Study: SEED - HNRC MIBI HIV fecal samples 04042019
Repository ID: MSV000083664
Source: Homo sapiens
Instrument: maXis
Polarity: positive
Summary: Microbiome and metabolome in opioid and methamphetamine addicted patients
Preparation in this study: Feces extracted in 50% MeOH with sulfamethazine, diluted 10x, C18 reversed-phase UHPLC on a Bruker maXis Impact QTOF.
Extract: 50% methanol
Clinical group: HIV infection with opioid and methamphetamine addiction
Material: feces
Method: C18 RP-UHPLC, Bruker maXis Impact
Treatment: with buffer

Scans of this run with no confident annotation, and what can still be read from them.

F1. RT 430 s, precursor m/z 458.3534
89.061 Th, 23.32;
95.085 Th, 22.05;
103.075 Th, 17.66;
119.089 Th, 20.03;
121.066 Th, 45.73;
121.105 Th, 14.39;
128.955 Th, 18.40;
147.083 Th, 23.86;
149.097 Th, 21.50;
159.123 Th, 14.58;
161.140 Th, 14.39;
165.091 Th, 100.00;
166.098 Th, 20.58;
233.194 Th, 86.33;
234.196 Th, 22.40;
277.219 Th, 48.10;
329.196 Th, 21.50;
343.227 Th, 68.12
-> Low-mass fragments fit 161.140 C6H17N4O+, 121.066 C8H9O+, 89.061 C4H9O2+. No confident formula. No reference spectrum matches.

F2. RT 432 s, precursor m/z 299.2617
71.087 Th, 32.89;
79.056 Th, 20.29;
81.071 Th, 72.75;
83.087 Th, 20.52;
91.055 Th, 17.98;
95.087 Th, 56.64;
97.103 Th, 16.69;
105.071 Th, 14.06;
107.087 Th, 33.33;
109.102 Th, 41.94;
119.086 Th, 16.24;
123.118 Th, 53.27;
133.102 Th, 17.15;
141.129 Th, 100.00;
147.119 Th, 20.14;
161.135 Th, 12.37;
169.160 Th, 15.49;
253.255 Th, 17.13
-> The ion is C18H35O3+. Class: Fatty Acyls. Confidence 1.00.
Fragment ions: 253.255 C17H33O+ (CH2O2 lost); 169.160 C11H21O+; 123.118 C9H15+; 119.086 C9H11+; 109.102 C8H13+; 107.087 C8H11+; 105.071 C8H9+; 97.103 C7H13+; 95.087 C7H11+; 91.055 C7H7+; 83.087 C6H11+; 81.071 C6H9+; 79.056 C6H7+; 71.087 C5H11+

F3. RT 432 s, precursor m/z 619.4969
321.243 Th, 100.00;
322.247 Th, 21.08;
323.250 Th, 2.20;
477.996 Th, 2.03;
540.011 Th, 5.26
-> Best ion formula, uncertain: C36H68NaO6+. This scan alone may not settle the call. Confidence 0.77.

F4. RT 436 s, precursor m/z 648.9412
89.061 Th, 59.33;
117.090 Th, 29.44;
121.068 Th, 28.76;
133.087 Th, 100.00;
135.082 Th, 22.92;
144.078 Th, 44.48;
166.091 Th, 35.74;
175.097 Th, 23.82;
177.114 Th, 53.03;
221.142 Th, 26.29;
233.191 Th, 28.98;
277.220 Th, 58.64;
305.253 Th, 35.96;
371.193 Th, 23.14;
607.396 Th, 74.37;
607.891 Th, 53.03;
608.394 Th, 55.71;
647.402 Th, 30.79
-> Low-mass fragments fit 135.082 C9H11O+, 89.061 C4H9O2+. No confident formula. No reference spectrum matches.

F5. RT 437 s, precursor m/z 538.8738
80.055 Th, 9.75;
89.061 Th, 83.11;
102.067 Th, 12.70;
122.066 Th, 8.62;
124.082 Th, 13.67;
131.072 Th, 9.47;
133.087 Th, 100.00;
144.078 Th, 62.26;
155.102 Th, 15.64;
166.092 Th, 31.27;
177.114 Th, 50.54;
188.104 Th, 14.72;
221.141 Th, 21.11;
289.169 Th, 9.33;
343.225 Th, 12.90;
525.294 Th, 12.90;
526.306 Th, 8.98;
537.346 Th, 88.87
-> Low-mass fragments fit 89.061 C4H9O2+. No confident formula. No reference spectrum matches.

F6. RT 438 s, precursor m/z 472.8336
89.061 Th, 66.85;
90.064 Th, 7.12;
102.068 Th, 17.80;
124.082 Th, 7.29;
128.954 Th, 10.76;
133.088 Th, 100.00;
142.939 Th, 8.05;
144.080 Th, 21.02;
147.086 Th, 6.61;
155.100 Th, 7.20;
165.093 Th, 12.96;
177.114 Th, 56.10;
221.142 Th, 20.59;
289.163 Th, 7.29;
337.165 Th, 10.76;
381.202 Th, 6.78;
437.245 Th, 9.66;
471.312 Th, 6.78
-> Low-mass fragments fit 165.093 C10H13O2+, 89.061 C4H9O2+. No confident formula. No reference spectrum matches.

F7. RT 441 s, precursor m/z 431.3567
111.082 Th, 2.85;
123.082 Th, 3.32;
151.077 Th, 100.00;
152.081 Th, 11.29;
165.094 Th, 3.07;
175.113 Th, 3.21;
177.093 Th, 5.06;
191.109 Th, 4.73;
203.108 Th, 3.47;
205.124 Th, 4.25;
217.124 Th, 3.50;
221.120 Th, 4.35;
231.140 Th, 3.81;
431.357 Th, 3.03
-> Best ion formula, uncertain: C28H47O3+. Confidence 0.79.
Candidates for C28H46O3 [M+H]+, with the chance of each: 8% Cc1c(O)cc2c(c1C)OC(C)(C(=O)CCC(C)CCCC(C)CCCC(C)C)CC2 (in silico); 5% Cc1c(O)cc2c(c1C)OC(C)(CCCC(C)CCCC(C)CCCC(C)C)CC2=O; 4% Cc1cc(O)c(C=O)c2c1OC(C)(CCCC(C)CCCC(C)CCCC(C)C)CC2; 3% Cc1c(O)cc2c(c1C)OC(C)(CCCC(C)CCCC(C)CCCC(C)C=O)CC2 (in silico); 80% not listed
Fragment ions: 431.357 C28H47O3+ (precursor); 205.124 C13H17O2+; 191.109 C12H15O2+; 177.093 C11H13O2+; 151.077 C9H11O2+

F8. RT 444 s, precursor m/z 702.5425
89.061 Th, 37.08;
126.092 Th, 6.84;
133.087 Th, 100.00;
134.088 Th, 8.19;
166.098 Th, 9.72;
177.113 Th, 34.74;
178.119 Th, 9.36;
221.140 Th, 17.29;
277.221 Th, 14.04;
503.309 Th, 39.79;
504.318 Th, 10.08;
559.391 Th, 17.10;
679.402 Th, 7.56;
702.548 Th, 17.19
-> Best ion formula, uncertain: C35H76NO12+. Confidence 0.63.
Candidates for C35H72O12 [M+NH4]+, with the chance of each: 26% CCCCCCCCCCCCCOCCOCCOCCOCCOCCOCCOCCOCCOCCOCCOCCO; 4% CCCCCCCCCCCC(C)OCCOCCOCCOCCOCCOCCOCCOCCOCCOCCOCCO (in silico); 70% not listed
Fragment ions: 503.309 C22H47O12+; 221.140 C10H21O5+; 177.113 C8H17O4+; 89.061 C4H9O2+

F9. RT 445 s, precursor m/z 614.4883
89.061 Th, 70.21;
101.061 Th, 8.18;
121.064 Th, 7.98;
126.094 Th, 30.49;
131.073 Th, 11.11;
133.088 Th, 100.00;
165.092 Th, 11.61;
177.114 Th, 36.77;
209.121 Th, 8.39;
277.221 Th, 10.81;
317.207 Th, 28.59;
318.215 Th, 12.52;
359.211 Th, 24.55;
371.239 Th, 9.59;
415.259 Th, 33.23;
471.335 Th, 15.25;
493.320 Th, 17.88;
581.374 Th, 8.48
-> Best ion formula, uncertain: C31H68NO10+. Confidence 0.52.
Fragment ions: 165.092 C10H13O2+; 121.064 C8H9O+; 101.061 C5H9O2+; 89.061 C4H9O2+

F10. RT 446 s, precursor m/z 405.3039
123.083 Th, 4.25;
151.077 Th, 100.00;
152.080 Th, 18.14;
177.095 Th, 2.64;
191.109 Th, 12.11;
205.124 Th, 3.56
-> Likely 11'-Carboxy-gamma-chromanol, Cc1c(O)cc2c(c1C)OC(C)(CCCC(C)CCCC(C)CCC(=O)O)CC2 or a close isomer (C25H40O4, [M+H]+). Class: Prenol lipids. Confidence 0.71.
Candidates for C25H40O4 [M+H]+, with the chance of each: 71% 11'-Carboxy-gamma-chromanol, Cc1c(O)cc2c(c1C)OC(C)(CCCC(C)CCCC(C)CCC(=O)O)CC2; 29% not listed
Fragment ions: 151.077 C9H11O2+

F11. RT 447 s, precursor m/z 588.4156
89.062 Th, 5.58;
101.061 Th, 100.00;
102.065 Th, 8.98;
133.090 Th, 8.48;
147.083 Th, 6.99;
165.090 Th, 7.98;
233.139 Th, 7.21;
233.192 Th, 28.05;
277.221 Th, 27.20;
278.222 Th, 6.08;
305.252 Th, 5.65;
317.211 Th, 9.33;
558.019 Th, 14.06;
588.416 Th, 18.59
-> Best ion formula, uncertain: C31H58NO9+. This scan alone may not settle the call. Confidence 0.80.
Fragment ions: 588.416 C31H58NO9+ (precursor); 317.211 C20H29O3+; 233.192 C16H25O+; 233.139 C11H21O5+; 101.061 C5H9O2+

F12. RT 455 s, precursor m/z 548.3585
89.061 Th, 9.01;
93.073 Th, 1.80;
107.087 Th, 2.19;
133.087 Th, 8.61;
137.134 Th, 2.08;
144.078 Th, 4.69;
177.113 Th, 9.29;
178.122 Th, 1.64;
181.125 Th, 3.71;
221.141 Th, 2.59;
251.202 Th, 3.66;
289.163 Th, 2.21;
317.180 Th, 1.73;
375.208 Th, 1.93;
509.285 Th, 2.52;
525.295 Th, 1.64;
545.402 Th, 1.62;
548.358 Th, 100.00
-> Low-mass fragments fit 137.134 C10H17+, 107.087 C8H11+, 89.061 C4H9O2+. No confident formula. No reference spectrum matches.

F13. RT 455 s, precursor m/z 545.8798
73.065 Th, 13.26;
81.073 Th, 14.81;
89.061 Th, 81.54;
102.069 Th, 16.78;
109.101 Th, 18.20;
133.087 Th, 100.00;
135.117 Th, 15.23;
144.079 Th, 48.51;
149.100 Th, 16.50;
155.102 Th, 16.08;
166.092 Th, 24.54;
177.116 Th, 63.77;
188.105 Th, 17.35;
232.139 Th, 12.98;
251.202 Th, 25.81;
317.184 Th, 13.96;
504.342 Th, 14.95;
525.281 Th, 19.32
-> Low-mass fragments fit 109.101 C8H13+, 89.061 C4H9O2+. No confident formula. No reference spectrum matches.

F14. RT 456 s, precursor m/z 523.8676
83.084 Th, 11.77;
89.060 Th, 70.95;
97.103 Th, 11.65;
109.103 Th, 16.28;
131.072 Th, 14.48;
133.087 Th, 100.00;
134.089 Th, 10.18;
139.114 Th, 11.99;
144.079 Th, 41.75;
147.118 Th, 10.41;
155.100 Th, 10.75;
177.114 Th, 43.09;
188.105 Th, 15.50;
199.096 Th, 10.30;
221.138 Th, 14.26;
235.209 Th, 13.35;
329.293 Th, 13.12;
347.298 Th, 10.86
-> Low-mass fragments fit 147.118 C11H15+, 139.114 C9H15O+, 89.060 C4H9O2+, 83.084 C6H11+. No confident formula. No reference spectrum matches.

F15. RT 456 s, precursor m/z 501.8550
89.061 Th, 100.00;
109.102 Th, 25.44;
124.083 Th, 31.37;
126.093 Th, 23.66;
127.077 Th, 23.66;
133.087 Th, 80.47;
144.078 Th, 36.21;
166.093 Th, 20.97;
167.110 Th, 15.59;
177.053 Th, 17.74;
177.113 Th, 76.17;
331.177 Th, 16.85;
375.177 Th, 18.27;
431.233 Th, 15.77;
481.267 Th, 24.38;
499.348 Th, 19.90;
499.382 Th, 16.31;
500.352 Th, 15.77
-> Low-mass fragments fit 109.102 C8H13+, 89.061 C4H9O2+. No confident formula. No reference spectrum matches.
